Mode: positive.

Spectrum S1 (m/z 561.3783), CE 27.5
	55.0551/3850 (C4H7+)
	67.0550/10000 (C5H7+)
	69.0707/2419 (C5H9+)
	79.0549/7690 (C6H7+)
	81.0705/8950 (C6H9+)
	91.0548/6851 (C7H7+)
	93.0704/7778 (C7H9+)
	95.0860/5479 (C7H11+)
	105.0704/5088 (C8H9+)
	107.0859/4580 (C8H11+)
	109.1015/3369 (C8H13+)
	119.0859/4751 (C9H11+)
	121.1013/3621 (C9H13+)
	131.0856/3340 (C10H11+)
	133.1012/3560 (C10H13+)
	145.1012/2681 (C11H13+)
	543.3691/4280 (C33H51O6+ (loss of H2O))
	561.3775/8711 (precursor)
Likely formula C33H52O7 ([M+H]+, ion C33H53O7+). Confidence 0.73.

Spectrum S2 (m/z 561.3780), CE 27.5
	55.0551/7261 (C4H7+)
	67.0551/9849 (C5H7+)
	79.0549/6631 (C6H7+)
	81.0705/9922 (C6H9+)
	91.0548/6851 (C7H7+)
	93.0704/7148 (C7H9+)
	95.0860/6709 (C7H11+)
	97.1016/4270 (C7H13+)
	105.0702/6201 (C8H9+)
	107.0859/5229 (C8H11+)
	109.1016/3269 (C8H13+)
	117.0701/3301 (C9H9+)
	119.0859/4390 (C9H11+)
	125.0962/3130 (C8H13O+)
	131.0855/5059 (C10H11+)
	145.1012/3921 (C11H13+)
	543.3674/10000 (C33H51O6+ (loss of H2O))
	561.3792/6250 (precursor)
Likely formula C33H52O7 ([M+H]+, ion C33H53O7+). Confidence 0.75.

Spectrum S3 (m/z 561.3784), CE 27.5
	55.0551/3799 (C4H7+)
	67.0550/9541 (C5H7+)
	69.0707/2130 (C5H9+)
	71.0500/2250 (C4H7O+)
	79.0549/8418 (C6H7+)
	81.0705/10000 (C6H9+)
	91.0547/6650 (C7H7+)
	93.0704/7100 (C7H9+)
	95.0497/2581 (C6H7O+)
	95.0860/4939 (C7H11+)
	105.0703/4519 (C8H9+)
	107.0859/4319 (C8H11+)
	109.1016/2581 (C8H13+)
	119.0858/3301 (C9H11+)
	121.1013/2759 (C9H13+)
	131.0856/2649 (C10H11+)
	133.1012/2920 (C10H13+)
	543.3652/2300
Likely formula C33H52O7 ([M+H]+, ion C33H53O7+). Confidence 0.74.

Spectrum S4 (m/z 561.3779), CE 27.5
	55.0551/4680 (C4H7+)
	67.0550/10000 (C5H7+)
	69.0706/3201 (C5H9+)
	79.0549/9170 (C6H7+)
	81.0705/8662 (C6H9+)
	91.0548/7319 (C7H7+)
	93.0704/8950 (C7H9+)
	95.0495/2620 (C6H7O+)
	95.0860/5908 (C7H11+)
	105.0702/5962 (C8H9+)
	107.0858/4341 (C8H11+)
	109.1013/3811 (C8H13+)
	119.0858/3640 (C9H11+)
	121.1014/4109 (C9H13+)
	131.0856/3640 (C10H11+)
	133.1015/3291 (C10H13+)
	543.3672/3701 (C33H51O6+ (loss of H2O))
	561.3787/7529 (precursor)
Likely formula C33H52O7 ([M+H]+, ion C33H53O7+). Confidence 0.74.

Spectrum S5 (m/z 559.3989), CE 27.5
	55.0551/3269 (C4H7+)
	67.0550/10000 (C5H7+)
	79.0549/8369 (C6H7+)
	81.0706/8701 (C6H9+)
	91.0547/6460 (C7H7+)
	93.0704/9468 (C7H9+)
	95.0861/6270 (C7H11+)
	105.0702/5322 (C8H9+)
	107.0859/3940 (C8H11+)
	109.1017/3130 (C8H13+)
	119.0859/3320 (C9H11+)
	121.1012/2720 (C9H13+)
	133.1014/2700 (C10H13+)
	147.1169/4050 (C11H15+)
	281.1744/3130 (C16H25O4+)
	335.2576/5439 (C21H35O3+)
	541.3899/7202 (C34H53O5+ (loss of H2O))
	559.4011/2881 (precursor)
Ion formula probably C34H55O6+. Confidence 0.81.

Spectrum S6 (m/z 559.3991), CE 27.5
	55.0551/2781 (C4H7+)
	67.0550/8462 (C5H7+)
	69.0707/2671 (C5H9+)
	79.0549/9131 (C6H7+)
	81.0706/8462 (C6H9+)
	91.0548/6382 (C7H7+)
	93.0704/10000 (C7H9+)
	95.0496/2490 (C6H7O+)
	95.0860/6499 (C7H11+)
	105.0703/6309 (C8H9+)
	107.0857/3450 (C8H11+)
	119.0856/2991 (C9H11+)
	147.1168/3279 (C11H15+)
	171.1168/3040 (C13H15+)
	281.1749/5020 (C16H25O4+)
	335.2578/4490 (C21H35O3+)
	541.3892/5850 (C34H53O5+ (loss of H2O))
	559.4026/2430 (precursor)
Ion formula probably C34H55O6+. Confidence 0.81.

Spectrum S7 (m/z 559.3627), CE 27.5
	55.0551/4500 (C4H7+)
	67.0550/8652 (C5H7+)
	69.0706/4839 (C5H9+)
	79.0549/6948 (C6H7+)
	81.0342/5552 (C5H5O+)
	81.0705/10000 (C6H9+)
	91.0547/9409 (C7H7+)
	93.0704/6050 (C7H9+)
	95.0496/3860 (C6H7O+)
	95.0860/4880 (C7H11+)
	105.0703/9351 (C8H9+)
	107.0858/3730 (C8H11+)
	119.0858/5410 (C9H11+)
	131.0857/4629 (C10H11+)
	133.1012/5000 (C10H13+)
	275.2006/9238 (C18H27O2+)
	541.3522/3911 (C33H49O6+ (loss of H2O))
	559.3629/6450 (precursor)
Ion formula probably C33H51O7+. Confidence 0.81.

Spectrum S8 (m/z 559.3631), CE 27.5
	55.0551/6650 (C4H7+)
	67.0551/8960 (C5H7+)
	69.0707/3940 (C5H9+)
	79.0549/9941 (C6H7+)
	81.0342/6621 (C5H5O+)
	81.0705/9102 (C6H9+)
	91.0548/8101 (C7H7+)
	93.0704/6851 (C7H9+)
	95.0860/4331 (C7H11+)
	105.0703/8101 (C8H9+)
	107.0860/7681 (C8H11+)
	119.0858/4951 (C9H11+)
	131.0856/4060 (C10H11+)
	147.1168/4331 (C11H15+)
	193.1223/3979 (C12H17O2+)
	275.2003/6001 (C18H27O2+)
	541.3531/5000 (C33H49O6+ (loss of H2O))
	559.3632/10000 (precursor)
Ion formula probably C33H51O7+. Confidence 0.81.

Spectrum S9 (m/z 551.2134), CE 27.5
	55.0187/670 (C3H3O+)
	69.0343/680 (C4H5O+)
	85.0290/710 (C4H5O2+)
	103.0546/710 (C8H7+)
	107.0495/700 (C7H7O+)
	121.0650/490 (C8H9O+)
	129.0701/1360 (C10H9+)
	131.0493/780 (C9H7O+)
	137.0597/2800 (C8H9O2+)
	149.0600/1100 (C9H9O2+)
	157.0648/1360 (C11H9O+)
	163.0751/520 (C10H11O2+)
	167.0704/5190 (C9H11O3+)
	177.0545/2260 (C10H9O3+)
	181.0497/1600 (C9H9O4+)
	189.0911/1331 (C12H13O2+)
	217.0862/860 (C13H13O3+)
	371.1489/10000 (C21H23O6+)
Likely formula C27H34O12 ([M+H]+, ion C27H35O12+). Confidence 0.83.
Structure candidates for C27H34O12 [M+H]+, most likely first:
  6% COc1cc(CC2COC(=O)C2Cc2cc(OC)c(O)c(OC)c2)ccc1OC1OC(CO)C(O)C(O)C1O (in silico)
  4% COc1cc(CC2COC(=O)C2Cc2cc(OC)c(OC3OC(CO)C(O)C(O)C3O)c(OC)c2)ccc1O (in silico)
  90% other

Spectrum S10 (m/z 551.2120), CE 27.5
	69.0343/4241 (C4H5O+)
	83.0499/2490 (C5H7O+)
	85.0291/2949 (C4H5O2+)
	103.0544/2440 (C8H7+)
	105.0702/6499 (C8H9+)
	115.0546/2020 (C9H7+)
	131.0491/1870 (C9H7O+)
	133.0648/5098 (C9H9O+)
	161.0597/8818 (C10H9O2+)
	191.0701/4939 (C11H11O3+)
	193.0862/3491 (C11H13O3+)
	209.0957/2000 (C15H13O+)
	223.1119/2040 (C16H15O+)
	265.1592/2759 (C19H21O+)
	283.1685/1840
	293.1534/4670 (C20H21O2+)
	311.1638/10000 (C20H23O3+)
	329.1749/4790 (C20H25O4+)
Ion formula probably C27H35O12+. Confidence 0.82.

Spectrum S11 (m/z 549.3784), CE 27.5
	67.0550/9980 (C5H7+)
	69.0706/2290 (C5H9+)
	79.0549/4961 (C6H7+)
	81.0705/10000 (C6H9+)
	91.0547/4880 (C7H7+)
	93.0704/5420 (C7H9+)
	95.0860/5371 (C7H11+)
	105.0702/4561 (C8H9+)
	107.0859/5879 (C8H11+)
	109.1016/9102 (C8H13+)
	123.1169/2260 (C9H15+)
	133.1013/8169 (C10H13+)
	151.1117/4060 (C10H15O+)
	253.1435/8599 (C14H21O4+)
	261.2213/4370 (C18H29O+)
	271.1536/3379 (C14H23O5+)
	335.2580/3789 (C21H35O3+)
	531.3685/2061 (C32H51O6+ (loss of H2O))
Ion formula probably C32H53O7+.

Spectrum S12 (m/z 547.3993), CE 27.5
	55.0551/2649 (C4H7+)
	67.0550/8042 (C5H7+)
	69.0707/2150 (C5H9+)
	79.0549/3760 (C6H7+)
	81.0342/4041 (C5H5O+)
	81.0706/7471 (C6H9+)
	83.0862/2810 (C6H11+)
	91.0548/3721 (C7H7+)
	93.0704/3879 (C7H9+)
	95.0496/2159 (C6H7O+)
	95.0861/4800 (C7H11+)
	105.0703/2469 (C8H9+)
	109.1015/2350 (C8H13+)
	121.1013/2260 (C9H13+)
	193.1223/4751 (C12H17O2+)
	211.1326/4050 (C12H19O3+)
	529.3883/2250 (C33H53O5+ (loss of H2O))
	547.3991/10000 (precursor)
Ion formula probably C33H55O6+. Confidence 0.85.

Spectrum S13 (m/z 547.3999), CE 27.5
	55.0551/3059 (C4H7+)
	67.0550/9399 (C5H7+)
	69.0707/2610 (C5H9+)
	79.0549/5078 (C6H7+)
	81.0342/3789 (C5H5O+)
	81.0706/8828 (C6H9+)
	83.0862/2561 (C6H11+)
	91.0548/4780 (C7H7+)
	93.0704/5508 (C7H9+)
	95.0497/2800 (C6H7O+)
	95.0860/5391 (C7H11+)
	107.0859/2920 (C8H11+)
	109.1015/2690 (C8H13+)
	119.0859/2930 (C9H11+)
	121.1015/2800 (C9H13+)
	193.1223/3369 (C12H17O2+)
	211.1327/3430 (C12H19O3+)
	547.3972/10000 (precursor)
Ion formula probably C33H55O6+. Confidence 0.85.

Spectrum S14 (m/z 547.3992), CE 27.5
	55.0551/3491 (C4H7+)
	67.0550/10000 (C5H7+)
	69.0707/2671 (C5H9+)
	71.0499/3220 (C4H7O+)
	79.0549/5342 (C6H7+)
	81.0342/2469 (C5H5O+)
	81.0706/6919 (C6H9+)
	83.0863/2300 (C6H11+)
	91.0548/4971 (C7H7+)
	93.0704/6172 (C7H9+)
	95.0497/2571 (C6H7O+)
	95.0860/5220 (C7H11+)
	105.0703/2749 (C8H9+)
	107.0860/3020 (C8H11+)
	109.1016/4041 (C8H13+)
	119.0857/3010 (C9H11+)
	135.1168/2159 (C10H15+)
	547.4025/5991 (precursor)
Ion formula probably C33H55O6+. Confidence 0.85.

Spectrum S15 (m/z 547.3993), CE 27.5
	55.0551/3020 (C4H7+)
	67.0550/9780 (C5H7+)
	69.0707/2209 (C5H9+)
	79.0549/4431 (C6H7+)
	81.0342/5259 (C5H5O+)
	81.0705/9990 (C6H9+)
	83.0862/2800 (C6H11+)
	85.0290/2490 (C4H5O2+)
	91.0548/4141 (C7H7+)
	93.0704/3359 (C7H9+)
	95.0497/2661 (C6H7O+)
	95.0860/5762 (C7H11+)
	105.0703/3091 (C8H9+)
	109.1015/2520 (C8H13+)
	119.0858/2180 (C9H11+)
	193.1225/4871 (C12H17O2+)
	211.1329/5161 (C12H19O3+)
	547.4001/10000 (precursor)
Ion formula probably C33H55O6+. Confidence 0.85.

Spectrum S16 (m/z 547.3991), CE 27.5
	55.0550/2830 (C4H7+)
	57.0707/1990 (C4H9+)
	67.0550/8379 (C5H7+)
	69.0706/2100 (C5H9+)
	79.0548/3789 (C6H7+)
	81.0341/4390 (C5H5O+)
	81.0705/6992 (C6H9+)
	83.0861/2440 (C6H11+)
	91.0547/3201 (C7H7+)
	93.0704/3860 (C7H9+)
	95.0496/3960 (C6H7O+)
	95.0860/5171 (C7H11+)
	105.0702/2390 (C8H9+)
	109.1015/2450 (C8H13+)
	193.1221/2350 (C12H17O2+)
	211.1331/2610 (C12H19O3+)
	235.1327/2571 (C14H19O3+)
	547.3998/10000 (precursor)
Ion formula probably C33H55O6+. Confidence 0.85.

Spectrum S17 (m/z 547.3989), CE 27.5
	55.0551/2209 (C4H7+)
	67.0551/8989 (C5H7+)
	69.0706/2480 (C5H9+)
	79.0550/3560 (C6H7+)
	81.0705/10000 (C6H9+)
	91.0548/3459 (C7H7+)
	93.0705/5269 (C7H9+)
	95.0860/6021 (C7H11+)
	105.0703/3149 (C8H9+)
	107.0859/3269 (C8H11+)
	109.1016/3091 (C8H13+)
	119.0857/2881 (C9H11+)
	121.1014/2800 (C9H13+)
	135.1169/2271 (C10H15+)
	145.1016/2120 (C11H13+)
	149.1326/2111 (C11H17+)
	529.3876/5010
	547.4017/3640 (precursor)
Ion formula probably C33H55O6+. Confidence 0.81.

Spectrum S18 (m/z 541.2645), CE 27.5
	67.0549/1480 (C5H7+)
	79.0549/6107 (C6H7+)
	81.0342/2174 (C5H5O+)
	81.0706/4919 (C6H9+)
	85.0290/3635 (C4H5O2+)
	91.0548/2755 (C7H7+)
	93.0704/5738 (C7H9+)
	95.0496/1388 (C6H7O+)
	97.0288/1222 (C5H5O2+)
	107.0496/2433 (C7H7O+)
	109.0286/1781 (C6H5O2+)
	109.0652/3281 (C7H9O+)
	111.0807/1356 (C7H11O+)
	121.0649/1428 (C8H9O+)
	127.0389/1326 (C6H7O3+)
	137.0599/4391 (C8H9O2+)
	139.0754/4204 (C8H11O2+)
	153.0182/10000 (C7H5O4+)
Ion formula probably C27H41O11+. Confidence 0.78.

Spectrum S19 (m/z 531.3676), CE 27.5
	55.0551/2260 (C4H7+)
	67.0550/10000 (C5H7+)
	69.0706/2321 (C5H9+)
	79.0548/5649 (C6H7+)
	81.0705/8569 (C6H9+)
	91.0548/5889 (C7H7+)
	93.0704/6060 (C7H9+)
	95.0860/3621 (C7H11+)
	105.0702/5640 (C8H9+)
	107.0858/5688 (C8H11+)
	109.1015/7612 (C8H13+)
	121.1014/2220 (C9H13+)
	133.1012/8872 (C10H13+)
	135.1167/1740 (C10H15+)
	151.1117/4880 (C10H15O+)
	253.1434/7329 (C14H21O4+)
	261.2212/1899 (C18H29O+)
	531.3671/5132 (precursor)
Likely formula C32H50O6 ([M+H]+, ion C32H51O6+). Confidence 0.72.

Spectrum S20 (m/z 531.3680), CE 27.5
	55.0551/3240 (C4H7+)
	67.0550/7012 (C5H7+)
	79.0549/8281 (C6H7+)
	81.0342/4980 (C5H5O+)
	81.0705/8462 (C6H9+)
	83.0862/3059 (C6H11+)
	85.0290/2759 (C4H5O2+)
	91.0548/6992 (C7H7+)
	93.0704/7002 (C7H9+)
	95.0496/3130 (C6H7O+)
	95.0860/4060 (C7H11+)
	105.0703/4861 (C8H9+)
	107.0859/4929 (C8H11+)
	119.0858/3701 (C9H11+)
	121.1014/2830 (C9H13+)
	193.1223/5850 (C12H17O2+)
	211.1328/5078 (C12H19O3+)
	531.3683/10000 (precursor)
Likely formula C32H50O6 ([M+H]+, ion C32H51O6+). Confidence 0.73.

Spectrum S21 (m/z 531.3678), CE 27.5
	55.0551/4231 (C4H7+)
	67.0550/8330 (C5H7+)
	79.0549/7822 (C6H7+)
	81.0341/4360 (C5H5O+)
	81.0705/10000 (C6H9+)
	91.0548/7461 (C7H7+)
	93.0705/8120 (C7H9+)
	95.0496/3821 (C6H7O+)
	95.0860/6108 (C7H11+)
	105.0703/6499 (C8H9+)
	107.0859/6328 (C8H11+)
	119.0859/5352 (C9H11+)
	121.1016/3850 (C9H13+)
	131.0858/3589 (C10H11+)
	133.1008/2920 (C10H13+)
	193.1228/4480 (C12H17O2+)
	211.1323/3611 (C12H19O3+)
	531.3699/8872 (precursor)
Likely formula C32H50O6 ([M+H]+, ion C32H51O6+). Confidence 0.73.

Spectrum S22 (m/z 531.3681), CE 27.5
	55.0551/3411 (C4H7+)
	67.0550/10000 (C5H7+)
	69.0706/3721 (C5H9+)
	79.0549/6230 (C6H7+)
	81.0343/2300 (C5H5O+)
	81.0705/8892 (C6H9+)
	91.0548/6689 (C7H7+)
	93.0704/6592 (C7H9+)
	95.0860/4331 (C7H11+)
	105.0008/2749
	105.0703/6211 (C8H9+)
	107.0860/5869 (C8H11+)
	109.1015/8691 (C8H13+)
	121.1014/2410 (C9H13+)
	133.1013/8110 (C10H13+)
	151.1117/4629 (C10H15O+)
	253.1435/8530 (C14H21O4+)
	261.2205/2371
Likely formula C32H50O6 ([M+H]+, ion C32H51O6+). Confidence 0.76.

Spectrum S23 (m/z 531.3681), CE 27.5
	55.0551/3191 (C4H7+)
	67.0550/7959 (C5H7+)
	79.0549/7969 (C6H7+)
	81.0342/4939 (C5H5O+)
	81.0705/9692 (C6H9+)
	91.0548/6860 (C7H7+)
	93.0704/7568 (C7H9+)
	95.0497/3140 (C6H7O+)
	95.0860/5850 (C7H11+)
	105.0703/6089 (C8H9+)
	107.0859/4460 (C8H11+)
	119.0857/4319 (C9H11+)
	131.0858/3269 (C10H11+)
	133.1012/3459 (C10H13+)
	193.1225/4580 (C12H17O2+)
	211.1326/3621 (C12H19O3+)
	513.3572/3369 (C32H49O5+ (loss of H2O))
	531.3677/10000 (precursor)
Likely formula C32H50O6 ([M+H]+, ion C32H51O6+). Confidence 0.73.

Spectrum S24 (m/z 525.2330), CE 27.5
	67.0550/1610 (C5H7+)
	69.0706/950 (C5H9+)
	81.0338/1070 (C5H5O+)
	81.0704/1550 (C6H9+)
	95.0860/1630 (C7H11+)
	107.0860/1530 (C8H11+)
	109.0288/910 (C6H5O2+)
	109.0648/890 (C7H9O+)
	109.1016/5820 (C8H13+)
	119.0857/2140 (C9H11+)
	123.0805/1120 (C8H11O+)
	135.1169/5918 (C10H15+)
	151.1118/910 (C10H15O+)
	153.0183/10000 (C7H5O4+)
	171.0292/1530 (C7H7O5+)
	175.1481/2090 (C13H19+)
	193.1587/3601 (C13H21O+)
	211.1693/4309 (C13H23O2+)
Likely formula C26H36O11 ([M+H]+, ion C26H37O11+). Class: Fatty Acyls. Confidence 0.82.
Structure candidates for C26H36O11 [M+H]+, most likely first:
  30% CC1=CC(=O)CC(C)(C)C1CCC(C)OC1OC(COC(=O)c2cc(O)c(O)c(O)c2)C(O)C(O)C1O
  70% other

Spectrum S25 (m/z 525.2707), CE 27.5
	67.0549/3811 (C5H7+)
	79.0548/4600 (C6H7+)
	81.0704/5781 (C6H9+)
	91.0546/4031 (C7H7+)
	93.0704/6689 (C7H9+)
	95.0495/3850 (C6H7O+)
	95.0860/10000 (C7H11+)
	105.0703/4861 (C8H9+)
	107.0856/4231 (C8H11+)
	109.1014/4441 (C8H13+)
	119.0856/4800 (C9H11+)
	121.1015/4399 (C9H13+)
	123.0808/4519 (C8H11O+)
	137.0595/3989 (C8H9O2+)
	139.0753/4971 (C8H11O2+)
	149.0959/7031 (C10H13O+)
	153.0181/6401 (C7H5O4+)
	207.1376/7129 (C13H19O2+)
Ion formula probably C27H41O10+. Confidence 0.62.

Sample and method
Organism listed for the study: Triadica sebifera
Mass spectrometer: Q Exactive
Study: Reference metabolome of Triadica sebifera, several tissues, redundant spectra removed
